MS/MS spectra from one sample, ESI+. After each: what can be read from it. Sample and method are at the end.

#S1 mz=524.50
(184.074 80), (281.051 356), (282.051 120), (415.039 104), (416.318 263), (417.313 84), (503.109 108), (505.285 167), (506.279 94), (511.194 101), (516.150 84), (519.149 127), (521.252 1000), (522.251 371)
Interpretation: Reads as siloxane background ion. This scan alone may not settle the call. It comes off at 14.6 min.

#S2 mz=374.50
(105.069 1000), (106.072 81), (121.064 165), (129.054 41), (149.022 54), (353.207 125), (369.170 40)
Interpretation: Reads as siloxane background ion. This scan alone may not settle the call. It comes off at 14.6 min.

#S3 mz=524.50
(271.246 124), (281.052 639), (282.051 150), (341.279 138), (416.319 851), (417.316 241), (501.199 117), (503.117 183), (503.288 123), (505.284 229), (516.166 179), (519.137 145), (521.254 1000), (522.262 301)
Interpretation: Reads as siloxane background ion. This scan alone may not settle the call. It comes off at 14.6 min.

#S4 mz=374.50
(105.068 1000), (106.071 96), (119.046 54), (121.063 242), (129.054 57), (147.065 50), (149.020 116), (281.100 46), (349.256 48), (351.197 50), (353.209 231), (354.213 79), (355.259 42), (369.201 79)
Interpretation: Reads as siloxane background ion. This scan alone may not settle the call. It comes off at 14.6 min.

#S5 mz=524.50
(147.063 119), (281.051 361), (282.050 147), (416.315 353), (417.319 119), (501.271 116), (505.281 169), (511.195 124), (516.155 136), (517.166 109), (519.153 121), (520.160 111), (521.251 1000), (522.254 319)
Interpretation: Reads as siloxane background ion. This scan alone may not settle the call. It comes off at 14.6 min.

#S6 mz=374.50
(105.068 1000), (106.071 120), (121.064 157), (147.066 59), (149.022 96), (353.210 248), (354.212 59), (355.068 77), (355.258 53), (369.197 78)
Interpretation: Reads as siloxane background ion. This scan alone may not settle the call. It comes off at 14.7 min.

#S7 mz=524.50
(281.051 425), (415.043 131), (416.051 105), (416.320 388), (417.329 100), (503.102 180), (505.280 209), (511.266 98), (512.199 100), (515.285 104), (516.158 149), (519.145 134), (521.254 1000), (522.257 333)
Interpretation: Reads as siloxane background ion. This scan alone may not settle the call. It comes off at 14.7 min.

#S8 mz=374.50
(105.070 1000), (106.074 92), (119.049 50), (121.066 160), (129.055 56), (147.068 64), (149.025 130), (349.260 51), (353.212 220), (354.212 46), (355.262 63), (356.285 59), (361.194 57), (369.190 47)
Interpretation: Reads as siloxane background ion. This scan alone may not settle the call. It comes off at 14.7 min.

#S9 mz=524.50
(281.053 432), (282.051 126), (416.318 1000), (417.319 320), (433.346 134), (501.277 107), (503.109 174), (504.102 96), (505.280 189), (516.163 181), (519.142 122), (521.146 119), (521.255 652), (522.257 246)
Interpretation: Reads as siloxane background ion. This scan alone may not settle the call. It comes off at 14.7 min.

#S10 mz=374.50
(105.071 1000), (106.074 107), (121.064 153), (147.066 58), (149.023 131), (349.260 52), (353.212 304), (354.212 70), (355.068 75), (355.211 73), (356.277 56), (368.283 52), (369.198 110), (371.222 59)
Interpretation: Reads as siloxane background ion. This scan alone may not settle the call. It comes off at 14.7 min.

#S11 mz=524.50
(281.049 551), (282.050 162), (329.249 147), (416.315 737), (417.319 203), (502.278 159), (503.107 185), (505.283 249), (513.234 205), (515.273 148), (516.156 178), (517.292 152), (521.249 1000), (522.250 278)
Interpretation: Reads as siloxane background ion. This scan alone may not settle the call. It comes off at 14.7 min.

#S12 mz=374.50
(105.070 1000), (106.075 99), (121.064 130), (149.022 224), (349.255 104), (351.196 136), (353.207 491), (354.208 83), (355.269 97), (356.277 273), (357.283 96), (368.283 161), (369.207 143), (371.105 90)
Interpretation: Reads as siloxane background ion. This scan alone may not settle the call. It comes off at 14.7 min.

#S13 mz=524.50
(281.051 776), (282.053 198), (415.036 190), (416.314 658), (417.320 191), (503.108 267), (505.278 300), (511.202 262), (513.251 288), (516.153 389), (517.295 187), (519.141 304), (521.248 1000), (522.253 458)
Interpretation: Reads as siloxane background ion. This scan alone may not settle the call. It comes off at 14.7 min.

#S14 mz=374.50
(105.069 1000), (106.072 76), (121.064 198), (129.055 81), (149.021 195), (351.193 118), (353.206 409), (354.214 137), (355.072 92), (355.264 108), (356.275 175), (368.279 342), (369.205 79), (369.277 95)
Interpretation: Reads as siloxane background ion. This scan alone may not settle the call. It comes off at 14.7 min.

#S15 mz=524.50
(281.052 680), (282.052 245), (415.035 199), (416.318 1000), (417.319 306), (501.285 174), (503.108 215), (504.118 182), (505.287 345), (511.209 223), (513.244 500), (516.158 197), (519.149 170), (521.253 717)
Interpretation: Reads as siloxane background ion. This scan alone may not settle the call. It comes off at 14.7 min.

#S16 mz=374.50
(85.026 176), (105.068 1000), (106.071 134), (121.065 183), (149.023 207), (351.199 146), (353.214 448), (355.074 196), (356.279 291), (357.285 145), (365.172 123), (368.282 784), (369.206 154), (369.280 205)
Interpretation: Reads as siloxane background ion. This scan alone may not settle the call. It comes off at 14.7 min.

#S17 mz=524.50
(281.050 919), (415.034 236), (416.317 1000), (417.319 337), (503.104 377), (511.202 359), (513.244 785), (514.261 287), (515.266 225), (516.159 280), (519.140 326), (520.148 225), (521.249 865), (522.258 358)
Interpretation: Reads as siloxane background ion. This scan alone may not settle the call. It comes off at 14.7 min.

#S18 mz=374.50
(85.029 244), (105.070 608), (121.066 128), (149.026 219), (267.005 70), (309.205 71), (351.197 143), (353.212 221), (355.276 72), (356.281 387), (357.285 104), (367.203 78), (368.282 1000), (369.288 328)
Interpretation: Reads as siloxane background ion. This scan alone may not settle the call. It comes off at 14.7 min.

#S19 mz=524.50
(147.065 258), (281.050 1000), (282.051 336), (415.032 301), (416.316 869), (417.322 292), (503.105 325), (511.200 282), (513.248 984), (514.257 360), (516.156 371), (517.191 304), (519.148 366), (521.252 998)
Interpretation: Reads as siloxane background ion. This scan alone may not settle the call. It comes off at 14.7 min.

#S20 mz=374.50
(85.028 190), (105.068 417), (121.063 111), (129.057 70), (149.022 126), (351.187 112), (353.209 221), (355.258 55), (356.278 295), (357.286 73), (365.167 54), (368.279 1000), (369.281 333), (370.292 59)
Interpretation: Reads as siloxane background ion. This scan alone may not settle the call. It comes off at 14.7 min.

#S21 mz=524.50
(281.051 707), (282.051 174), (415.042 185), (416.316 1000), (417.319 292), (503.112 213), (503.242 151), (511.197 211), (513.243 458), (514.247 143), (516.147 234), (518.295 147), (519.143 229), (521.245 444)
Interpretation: Reads as siloxane background ion. This scan alone may not settle the call. It comes off at 14.7 min.

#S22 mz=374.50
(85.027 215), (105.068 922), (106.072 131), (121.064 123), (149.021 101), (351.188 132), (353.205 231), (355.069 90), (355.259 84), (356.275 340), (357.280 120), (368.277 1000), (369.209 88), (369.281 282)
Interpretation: Reads as siloxane background ion. This scan alone may not settle the call. It comes off at 14.8 min.

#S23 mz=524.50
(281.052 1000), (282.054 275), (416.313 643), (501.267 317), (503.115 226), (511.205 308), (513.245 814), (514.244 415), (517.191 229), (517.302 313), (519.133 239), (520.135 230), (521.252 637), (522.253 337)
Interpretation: Reads as siloxane background ion. This scan alone may not settle the call. It comes off at 14.8 min.

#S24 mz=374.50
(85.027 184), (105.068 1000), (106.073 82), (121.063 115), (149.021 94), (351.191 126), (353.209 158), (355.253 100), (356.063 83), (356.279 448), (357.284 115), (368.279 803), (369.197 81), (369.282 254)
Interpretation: Reads as siloxane background ion. This scan alone may not settle the call. It comes off at 14.8 min.

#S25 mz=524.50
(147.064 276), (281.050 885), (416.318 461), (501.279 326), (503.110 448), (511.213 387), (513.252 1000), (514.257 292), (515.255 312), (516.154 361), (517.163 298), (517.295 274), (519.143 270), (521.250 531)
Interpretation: Reads as siloxane background ion. This scan alone may not settle the call. It comes off at 14.8 min.

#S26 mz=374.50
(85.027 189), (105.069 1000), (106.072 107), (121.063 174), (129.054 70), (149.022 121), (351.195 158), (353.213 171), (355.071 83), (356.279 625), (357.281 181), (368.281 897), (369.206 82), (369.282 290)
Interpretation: Reads as siloxane background ion. This scan alone may not settle the call. It comes off at 14.8 min.

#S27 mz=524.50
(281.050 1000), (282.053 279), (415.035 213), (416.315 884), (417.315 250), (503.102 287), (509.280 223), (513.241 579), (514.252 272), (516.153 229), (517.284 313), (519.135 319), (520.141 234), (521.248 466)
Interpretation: Reads as siloxane background ion. This scan alone may not settle the call. It comes off at 14.8 min.

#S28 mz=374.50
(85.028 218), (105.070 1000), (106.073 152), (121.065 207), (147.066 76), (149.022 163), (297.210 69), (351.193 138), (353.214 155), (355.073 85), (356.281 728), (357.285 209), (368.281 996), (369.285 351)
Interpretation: Reads as siloxane background ion. This scan alone may not settle the call. It comes off at 14.8 min.

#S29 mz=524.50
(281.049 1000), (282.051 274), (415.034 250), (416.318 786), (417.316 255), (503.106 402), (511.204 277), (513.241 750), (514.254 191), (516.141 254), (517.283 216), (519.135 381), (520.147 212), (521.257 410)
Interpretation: Reads as siloxane background ion. This scan alone may not settle the call. It comes off at 14.8 min.

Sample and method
Organism: Homo sapiens
MS platform: TripleTOF 5600+
Material: serum
Method: SWATH positive mode
Clinical group: NASH with hepatocellular carcinoma
Data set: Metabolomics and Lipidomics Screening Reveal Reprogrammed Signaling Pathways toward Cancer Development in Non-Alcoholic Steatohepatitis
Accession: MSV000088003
